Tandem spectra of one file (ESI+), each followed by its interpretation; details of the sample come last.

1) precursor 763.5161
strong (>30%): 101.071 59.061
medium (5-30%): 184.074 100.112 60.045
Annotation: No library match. Formula: undetermined. Low-mass fragments fit 101.071 C4H9N2O+, 100.112 C6H14N+, 60.045 C2H6NO+, 59.061 C2H7N2+. RT 10.4 min.

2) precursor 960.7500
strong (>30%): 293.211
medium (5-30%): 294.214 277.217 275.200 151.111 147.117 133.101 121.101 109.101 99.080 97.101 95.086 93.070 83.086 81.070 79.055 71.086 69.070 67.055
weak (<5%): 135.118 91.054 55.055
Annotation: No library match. Formula: undetermined. Low-mass fragments fit 147.117 C11H15+, 133.101 C10H13+, 121.101 C9H13+, 109.101 C8H13+, 99.080 C6H11O+, 97.101 C7H13+, 95.086 C7H11+, 93.070 C7H9+, 83.086 C6H11+, 81.070 C6H9+, 79.055 C6H7+, 71.086 C5H11+, 69.070 C5H9+, 67.055 C5H7+. RT 10.5 min.

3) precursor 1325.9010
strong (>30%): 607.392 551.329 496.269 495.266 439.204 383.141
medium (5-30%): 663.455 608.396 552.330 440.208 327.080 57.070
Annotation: [2M+H]+ of C42H63O4P, probably Tris(2,4-di-tert-butylphenyl)phosphate, CC(C)(C)c1ccc(OP(=O)(Oc2ccc(C(C)(C)C)cc2C(C)(C)C)Oc2ccc(C(C)(C)C)cc2C(C)(C)C)c(C(C)(C)C)c1. Likely class: Organic phosphoric acids and derivatives. Another ion of the same compound would help confirm this. (p = 0.77). RT 10.5 min.
Assigned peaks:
495.266 = C30H40O4P+
439.204 = C26H32O4P+
383.141 = C22H24O4P+
57.070 = C4H9+ (piece *C(C)(C)C)

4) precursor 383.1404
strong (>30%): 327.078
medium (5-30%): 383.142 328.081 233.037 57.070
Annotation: [M+H]+ of C22H23O4P; a weak lead is (2-tert-butylphenyl) diphenyl phosphate, CC(C)(C)c1ccccc1OP(=O)(Oc1ccccc1)Oc1ccccc1 or something close to it. (p = 0.51). RT 10.5 min.
Assigned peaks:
383.142 = C22H24O4P+ (precursor)
327.078 = C18H16O4P+ (C4H8 lost)
233.037 = C12H10O3P+
57.070 = C4H9+
Ranked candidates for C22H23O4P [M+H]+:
0.31 (2-tert-butylphenyl) diphenyl phosphate, CC(C)(C)c1ccccc1OP(=O)(Oc1ccccc1)Oc1ccccc1
0.22 (4-tert-butylphenyl) diphenyl phosphate, CC(C)(C)c1ccc(OP(=O)(Oc2ccccc2)Oc2ccccc2)cc1
0.47 something else

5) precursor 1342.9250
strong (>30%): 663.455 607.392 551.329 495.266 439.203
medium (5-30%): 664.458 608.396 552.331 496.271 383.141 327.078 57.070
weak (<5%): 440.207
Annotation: [2M+NH4]+ of C42H63O4P, probably Tris(2,4-di-tert-butylphenyl)phosphate, CC(C)(C)c1ccc(OP(=O)(Oc2ccc(C(C)(C)C)cc2C(C)(C)C)Oc2ccc(C(C)(C)C)cc2C(C)(C)C)c(C(C)(C)C)c1. Another ion of the same compound would help confirm this. (p = 0.77). RT 10.5 min.
Assigned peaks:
495.266 = C30H40O4P+
439.203 = C26H32O4P+
383.141 = C22H24O4P+
327.078 = C18H16O4P+
57.070 = C4H9+ (piece *C(C)(C)C)

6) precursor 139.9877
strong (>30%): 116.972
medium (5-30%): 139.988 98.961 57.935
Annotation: Likely inorganic or metal-containing ion. (p = 0.80). RT 10.5 min.

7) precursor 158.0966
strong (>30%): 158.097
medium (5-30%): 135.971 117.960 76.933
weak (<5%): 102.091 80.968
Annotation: Likely inorganic or metal-containing ion. This scan alone may not settle the call. (p = 0.78). RT 10.6 min.

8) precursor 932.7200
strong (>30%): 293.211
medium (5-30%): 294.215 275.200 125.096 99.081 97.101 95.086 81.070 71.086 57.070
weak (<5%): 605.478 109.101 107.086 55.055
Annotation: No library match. Formula: undetermined. Low-mass fragments fit 125.096 C8H13O+, 99.081 C6H11O+, 97.101 C7H13+, 95.086 C7H11+, 81.070 C6H9+, 71.086 C5H11+, 57.070 C4H9+. RT 10.6 min.

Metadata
Organism: Mus musculus
MS platform: Q Exactive
Preparation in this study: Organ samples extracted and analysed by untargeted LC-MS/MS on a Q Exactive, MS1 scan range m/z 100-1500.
This injection: sex: female; material: thymus
Study: ABX 3D Mouse Plates 22-28
Keywords: 3DMouse
